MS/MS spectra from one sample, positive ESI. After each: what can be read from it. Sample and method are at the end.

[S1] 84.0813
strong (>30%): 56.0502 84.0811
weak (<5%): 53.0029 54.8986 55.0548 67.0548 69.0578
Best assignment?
Tentative composition C5H10N+. (p = 0.89). Eluted at 383 s.
Structure candidates for C5H9N [M+H]+, most likely first: Pentanenitrile, CCCCC#N: 0.14; N-ethylcyclopropen-1-amine, CCNC1=CC1: 0.04; other: 0.82
Annotated peaks: 84.0811 C5H10N+ (precursor); 56.0502 C3H6N+

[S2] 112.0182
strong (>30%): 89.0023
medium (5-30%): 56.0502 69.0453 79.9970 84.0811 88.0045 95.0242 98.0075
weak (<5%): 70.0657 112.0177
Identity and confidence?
No annotation. Eluted at 379 s.

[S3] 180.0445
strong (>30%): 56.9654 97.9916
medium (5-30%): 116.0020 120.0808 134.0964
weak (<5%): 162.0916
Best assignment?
Reads as calcium adduct ion (CaC6H10N3O+). (p = 0.77). Eluted at 381 s.

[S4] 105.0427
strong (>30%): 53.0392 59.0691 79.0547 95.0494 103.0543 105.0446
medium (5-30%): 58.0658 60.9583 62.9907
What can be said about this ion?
No confident match or formula. Eluted at 382 s.

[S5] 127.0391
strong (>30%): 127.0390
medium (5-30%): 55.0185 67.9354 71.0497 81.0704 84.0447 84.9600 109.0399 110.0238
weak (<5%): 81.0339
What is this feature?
Mass differences fit CH2O2 to 81.0339. Small ions: 81.0339 C5H5O+. Eluted at 374 s.

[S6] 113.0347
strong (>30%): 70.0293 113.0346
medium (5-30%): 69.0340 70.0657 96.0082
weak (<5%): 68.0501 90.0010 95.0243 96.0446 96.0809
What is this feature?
[M+H]+ of C4H4N2O2; a weak lead is Uracil, O=c1cc[nH]c(=O)[nH]1 or something close to it. (p = 0.57). Eluted at 379 s.
Structure candidates for C4H4N2O2 [M+H]+, most likely first: Uracil, O=c1cc[nH]c(=O)[nH]1: 0.49; other: 0.51
Annotated peaks: 113.0346 C4H5N2O2+ (precursor); 96.0082 C4H2NO2+; 95.0243 C4H3N2O+; 70.0293 C3H4NO+

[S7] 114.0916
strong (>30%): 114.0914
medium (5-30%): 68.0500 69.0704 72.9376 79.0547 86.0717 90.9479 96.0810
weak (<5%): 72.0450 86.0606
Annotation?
[M+H]+ of C6H11NO; best candidate, uncertain: Caprolactam, OC1=NCCCCC1. (p = 0.68). Eluted at 382 s.
Structure candidates, most likely first: Caprolactam, OC1=NCCCCC1 as [M+H]+: 0.68; Aminocaproic acid, NCCCCCC(=O)O as [M+H-H2O]+: 0.04; other: 0.28
Annotated peaks: 114.0914 C6H12NO+ (precursor); 96.0810 C6H10N+; 86.0606 C4H8NO+; 79.0547 C6H7+; 72.0450 C3H6NO+; 69.0704 C5H9+; 68.0500 C4H6N+

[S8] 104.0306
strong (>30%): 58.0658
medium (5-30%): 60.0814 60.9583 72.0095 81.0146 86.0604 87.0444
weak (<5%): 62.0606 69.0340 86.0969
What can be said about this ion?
Unknown. Eluted at 374 s.

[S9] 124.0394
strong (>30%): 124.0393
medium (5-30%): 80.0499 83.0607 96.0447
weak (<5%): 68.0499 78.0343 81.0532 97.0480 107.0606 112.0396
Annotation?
[M+H]+ of C6H5NO2; a weak lead is nicotinic acid, O=C(O)c1cccnc1 or something close to it. Class: Pyridines and derivatives. (p = 0.68). Eluted at 374 s.
Structure candidates for C6H5NO2 [M+H]+, most likely first: nicotinic acid, O=C(O)c1cccnc1: 0.43; other: 0.57
Annotated peaks: 124.0393 C6H6NO2+ (precursor); 96.0447 C5H6NO+; 80.0499 C5H6N+; 78.0343 C5H4N+

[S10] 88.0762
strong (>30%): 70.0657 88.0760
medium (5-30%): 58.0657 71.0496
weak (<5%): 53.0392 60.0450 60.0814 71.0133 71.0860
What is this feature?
Ion C4H10NO+, likely [M+H]+ of C4H9NO; structure open. (p = 0.82). Eluted at 376 s.
Structure candidates for C4H9NO [M+H]+, most likely first: 2-methylazetidin-2-ol, CC1(O)CCN1: 0.07; 3-aminobut-3-en-2-ol, C=C(N)C(C)O: 0.05; 1-imino-2-methylpropan-2-ol, CC(C)(O)C=N: 0.03; other: 0.85
Annotated peaks: 88.0760 C4H10NO+ (precursor); 71.0496 C4H7O+; 70.0657 C4H8N+; 60.0814 C3H10N+; 60.0450 C2H6NO+; 58.0657 C3H8N+; 53.0392 C4H5+

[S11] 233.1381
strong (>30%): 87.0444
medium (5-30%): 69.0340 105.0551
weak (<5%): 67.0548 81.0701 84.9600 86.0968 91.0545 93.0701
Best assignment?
Ion C11H21O5+, likely [M+H]+ of C11H20O5; structure open. (p = 0.82). Eluted at 373 s.
Structure candidates for C11H20O5 [M+H]+, most likely first: CC(O)CC(=O)OC(C)CC(=O)OC(C)C (in silico): 0.10; other: 0.90
Annotated peaks: 105.0551 C4H9O3+; 87.0444 C4H7O2+; 69.0340 C4H5O+

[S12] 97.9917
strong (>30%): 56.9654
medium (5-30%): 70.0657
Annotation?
Likely inorganic or metal-containing ion. This scan alone may not settle the call. (p = 0.78). Eluted at 373 s.

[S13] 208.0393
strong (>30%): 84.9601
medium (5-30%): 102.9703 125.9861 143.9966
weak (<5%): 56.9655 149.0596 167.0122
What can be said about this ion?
Likely inorganic or metal-containing ion. (p = 0.80). Eluted at 381 s.

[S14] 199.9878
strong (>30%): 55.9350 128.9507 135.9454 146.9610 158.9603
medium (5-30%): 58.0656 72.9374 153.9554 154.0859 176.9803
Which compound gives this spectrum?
Likely inorganic or metal-containing ion. (p = 0.80). Eluted at 378 s.

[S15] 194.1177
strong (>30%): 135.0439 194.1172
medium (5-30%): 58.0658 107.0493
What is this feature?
[M]+ of C11H16NO2; best candidate, uncertain: (4-carboxyphenyl)methyl-trimethylazanium, C[N+](C)(C)Cc1ccc(C(=O)O)cc1. (p = 0.58). Eluted at 376 s.
Structure candidates for C11H16NO2 [M]+, most likely first: (4-carboxyphenyl)methyl-trimethylazanium, C[N+](C)(C)Cc1ccc(C(=O)O)cc1: 0.58; (3-carboxyphenyl)methyl-trimethylazanium, C[N+](C)(C)Cc1cccc(C(=O)O)c1: 0.06; other: 0.36
Annotated peaks: 194.1172 C11H16NO2+ (precursor); 135.0439 C8H7O2+; 107.0493 C7H7O+; 58.0658 C3H8N+

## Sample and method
MS platform: Q Exactive Plus
This injection: run type: blank
Project: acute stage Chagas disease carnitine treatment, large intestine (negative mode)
